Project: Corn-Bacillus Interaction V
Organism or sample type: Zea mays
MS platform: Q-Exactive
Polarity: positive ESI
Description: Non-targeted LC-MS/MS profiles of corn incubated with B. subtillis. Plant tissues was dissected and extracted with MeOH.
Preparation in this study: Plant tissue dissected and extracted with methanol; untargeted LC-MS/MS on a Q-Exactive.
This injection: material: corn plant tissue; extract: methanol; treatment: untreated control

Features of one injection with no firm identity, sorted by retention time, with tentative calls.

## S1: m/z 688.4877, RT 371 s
(80.0546, 67)
(81.0700, 59) <C6H9+>
(89.0597, 88)
(95.0856, 52) <C7H11+>
(102.0676, 100)
(117.0910, 78) <C6H13O2+>
(124.0808, 72)
(133.0858, 86)
(146.0939, 69)
(164.0931, 62)
(168.1070, 48)
(575.5031, 71)
(576.5057, 47)
(577.5185, 59)
Identity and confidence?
Ion formula probably C37H71NO8P+. This scan alone may not settle the call.

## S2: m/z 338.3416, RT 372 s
(81.0700, 38) <C6H9+>
(83.0857, 68) <C6H11+>
(95.0855, 46) <C7H11+>
(97.1012, 70) <C7H13+>
(100.0757, 22) <C5H10NO+>
(109.1012, 32) <C8H13+>
(111.1169, 33) <C8H15+>
(114.0914, 24) <C6H12NO+>
(121.1012, 28) <C9H13+>
(135.1168, 34) <C10H15+>
(149.1325, 24) <C11H17+>
(303.3041, 36) <C22H39+>
(321.3147, 42) <C22H41O+>
(338.3415, 100) <precursor>
What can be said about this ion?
Likely formula C22H43NO ([M+H]+, ion C22H44NO+). Class: Fatty Acyls.

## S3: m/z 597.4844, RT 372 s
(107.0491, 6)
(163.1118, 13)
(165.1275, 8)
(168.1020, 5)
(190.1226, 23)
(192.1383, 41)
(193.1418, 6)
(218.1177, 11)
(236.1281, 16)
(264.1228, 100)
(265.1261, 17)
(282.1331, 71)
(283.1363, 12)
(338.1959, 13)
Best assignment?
Ion formula probably C39H65O4+. This scan alone may not settle the call. Much of the strong signal is not assigned to this ion.

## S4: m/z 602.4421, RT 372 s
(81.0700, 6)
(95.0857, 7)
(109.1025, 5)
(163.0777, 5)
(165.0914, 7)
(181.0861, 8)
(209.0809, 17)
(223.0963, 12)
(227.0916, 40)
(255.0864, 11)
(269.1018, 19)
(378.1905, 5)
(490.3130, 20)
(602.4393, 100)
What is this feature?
Low-mass fragments fit 95.0857 C7H11+, 81.0700 C6H9+. Formula: undetermined. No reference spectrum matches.

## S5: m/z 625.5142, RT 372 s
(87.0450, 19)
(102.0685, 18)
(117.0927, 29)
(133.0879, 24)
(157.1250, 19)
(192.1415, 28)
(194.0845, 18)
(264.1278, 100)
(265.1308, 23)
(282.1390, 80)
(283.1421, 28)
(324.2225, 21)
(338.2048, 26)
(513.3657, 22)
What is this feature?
Low-mass fragments fit 87.0450 C4H7O2+. Formula: undetermined. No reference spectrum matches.

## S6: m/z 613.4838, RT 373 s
(81.0701, 65) <C6H9+>
(89.0598, 48)
(93.0700, 38) <C7H9+>
(95.0855, 73) <C7H11+>
(107.0856, 31) <C8H11+>
(109.1012, 48) <C8H13+>
(121.1014, 42) <C9H13+>
(133.0860, 27)
(135.1168, 36) <C10H15+>
(147.1170, 31) <C11H15+>
(223.0622, 29)
(241.0709, 54)
(335.2578, 38) <C21H35O3+>
(613.4844, 100) <precursor>
What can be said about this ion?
Ion formula probably C39H65O5+.

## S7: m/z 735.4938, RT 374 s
(80.0546, 33)
(81.0701, 26) <C6H9+>
(87.0442, 29) <C4H7O2+>
(89.0598, 27)
(95.0856, 26) <C7H11+>
(102.0676, 57)
(117.0910, 48) <C6H13O2+>
(124.0806, 43)
(133.0860, 26)
(134.9818, 100) <CH5NaO4P+>
(146.0936, 34)
(168.1068, 24)
(577.5188, 25)
(623.4998, 48)
Best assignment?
Ion formula probably C40H73NaO8P+. Another ion of the same compound would help confirm this.

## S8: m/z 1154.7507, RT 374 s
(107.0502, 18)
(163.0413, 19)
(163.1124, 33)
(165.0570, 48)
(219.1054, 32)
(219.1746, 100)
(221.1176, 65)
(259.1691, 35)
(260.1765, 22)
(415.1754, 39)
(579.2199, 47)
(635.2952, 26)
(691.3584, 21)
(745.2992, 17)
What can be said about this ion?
Low-mass fragments fit 163.1124 C11H15O+, 107.0502 C7H7O+. Formula: undetermined. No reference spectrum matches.

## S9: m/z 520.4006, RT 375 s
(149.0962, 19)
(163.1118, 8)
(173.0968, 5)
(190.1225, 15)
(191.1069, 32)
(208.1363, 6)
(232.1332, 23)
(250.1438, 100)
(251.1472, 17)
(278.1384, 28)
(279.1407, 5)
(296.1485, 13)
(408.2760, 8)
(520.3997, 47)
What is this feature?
Formula candidates: C31H54NO5+ (score 0.76, explains 80%). If C31H54NO5+: fragments: 408.2760 C23H38NO5+, 296.1485 C15H22NO5+, 278.1384 C15H20NO4+, 250.1438 C14H20NO3+, 232.1332 C14H18NO2+, 191.1069 C12H15O2+, 190.1225 C12H16NO+, 173.0968 C12H13O+, 163.1118 C11H15O+, 149.0962 C10H13O+. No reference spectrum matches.

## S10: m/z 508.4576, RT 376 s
(83.0865, 5) <C6H11+>
(85.1014, 16) <C6H13+>
(89.0598, 100)
(90.0639, 5)
(97.1023, 5) <C7H13+>
(107.0713, 3)
(111.1180, 4)
(133.0860, 49)
(134.0905, 3)
(177.1125, 9)
(239.1492, 15) <C10H23O6+>
(447.3564, 4)
(491.4315, 14) <C28H59O6+>
(492.4444, 5)
What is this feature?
[M+NH4]+ of C28H58O6; a weak lead is 2-[2-[2-[2-(2-octadecoxyethoxy)ethoxy]ethoxy]ethoxy]ethanol, CCCCCCCCCCCCCCCCCCOCCOCCOCCOCCOCCO or something close to it. Class: Organooxygen compounds.
Possible structures for C28H58O6 [M+NH4]+ (probability): 0.60 2-[2-[2-[2-(2-octadecoxyethoxy)ethoxy]ethoxy]ethoxy]ethanol, CCCCCCCCCCCCCCCCCCOCCOCCOCCOCCOCCO | 0.40 not listed

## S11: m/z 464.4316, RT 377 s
(85.1013, 16) <C6H13+>
(89.0598, 100)
(90.0639, 6)
(97.1013, 6) <C7H13+>
(107.0715, 7)
(133.0860, 45)
(151.0983, 5)
(177.1124, 11)
(195.1226, 34) <C8H19O5+>
(196.1288, 4)
(424.4589, 4)
(447.3517, 4)
(447.4035, 24) <C26H55O5+>
(448.4165, 10)
Identity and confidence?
[M+NH4]+ of C26H54O5; a weak lead is 2-[2-[2-(2-octadecoxyethoxy)ethoxy]ethoxy]ethanol, CCCCCCCCCCCCCCCCCCOCCOCCOCCOCCO or something close to it. Class: Organooxygen compounds.
Possible structures for C26H54O5 [M+NH4]+ (probability): 0.69 2-[2-[2-(2-octadecoxyethoxy)ethoxy]ethoxy]ethanol, CCCCCCCCCCCCCCCCCCOCCOCCOCCOCCO | 0.31 not listed

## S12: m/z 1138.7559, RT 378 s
(107.0492, 28) <C7H7O+>
(149.0598, 16) <C9H9O2+>
(163.1118, 57) <C11H15O+>
(205.1225, 17) <C13H17O2+>
(219.1745, 100) <C15H23O+>
(220.1779, 16)
(415.1751, 13) <C23H27O7+>
(563.2276, 63)
(564.2310, 24)
(619.2900, 30)
(675.3527, 27) <C40H51O9+>
(729.2903, 16) <C41H45O12+>
(731.4152, 26) <C44H59O9+>
(732.4182, 13)
What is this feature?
Ion formula probably C69H104NO12+.
Possible structures for C69H100O12 [M+NH4]+ (probability): 0.11 CC(C)(C)c1cc(CCC(=O)OC(OC(=O)CCc2cc(C(C)(C)C)c(O)c(C(C)(C)C)c2)(OC(=O)CCc2cc(C(C)(C)C)c(O)c(C(C)(C)C)c2)OC(=O)CCc2cc(C(C)(C)C)c(O)c(C(C)(C)C)c2)cc(C(C)(C)C)c1O | 0.09 CC(C)(C)c1cc(CCC(=O)OCC(COC(=O)CCc2cc(C(C)(C)C)c(O)c(C(C)(C)C)c2)(COC(=O)CCc2cc(C(C)(C)C)c(O)c(C(C)(C)C)c2)COC(=O)CCc2cc(C(C)(C)C)c(O)c(C(C)(C)C)c2)ccc1O | 0.80 not listed

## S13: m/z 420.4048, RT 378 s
(83.0865, 2)
(85.1013, 14) <C6H13+>
(89.0598, 100)
(90.0641, 5)
(97.1021, 2)
(99.1177, 2)
(107.0715, 7)
(133.0860, 30)
(134.0905, 2)
(151.0966, 78) <C6H15O4+>
(152.1020, 5)
(195.1256, 5)
(403.3793, 12) <C24H51O4+>
(404.3884, 4)
Which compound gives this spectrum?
[M+NH4]+ of C24H50O4; a weak lead is 2-[2-(2-octadecoxyethoxy)ethoxy]ethanol, CCCCCCCCCCCCCCCCCCOCCOCCOCCO or something close to it. Class: Organooxygen compounds.
Possible structures for C24H50O4 [M+NH4]+ (probability): 0.66 2-[2-(2-octadecoxyethoxy)ethoxy]ethanol, CCCCCCCCCCCCCCCCCCOCCOCCOCCO | 0.03 CC(C)CCCCCCCCCCCCCCCOCCOCCOCCO (in silico) | 0.31 not listed

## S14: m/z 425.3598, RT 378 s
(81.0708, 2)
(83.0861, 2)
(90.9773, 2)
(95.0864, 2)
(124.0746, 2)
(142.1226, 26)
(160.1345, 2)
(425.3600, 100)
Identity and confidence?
Composition C24H50NaO4+; not identified further. Another ion of the same compound would help confirm this.

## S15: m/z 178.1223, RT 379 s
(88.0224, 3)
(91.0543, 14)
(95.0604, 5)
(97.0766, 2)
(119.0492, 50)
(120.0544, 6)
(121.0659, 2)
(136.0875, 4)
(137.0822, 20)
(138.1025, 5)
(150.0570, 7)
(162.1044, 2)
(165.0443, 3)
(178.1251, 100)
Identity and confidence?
Mass differences fit C3H9N to 119.0492. Low-mass fragments fit 91.0543 C7H7+. Commonly read as 91.0543 (benzyl or tropylium), though other structures fit. Formula: undetermined. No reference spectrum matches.
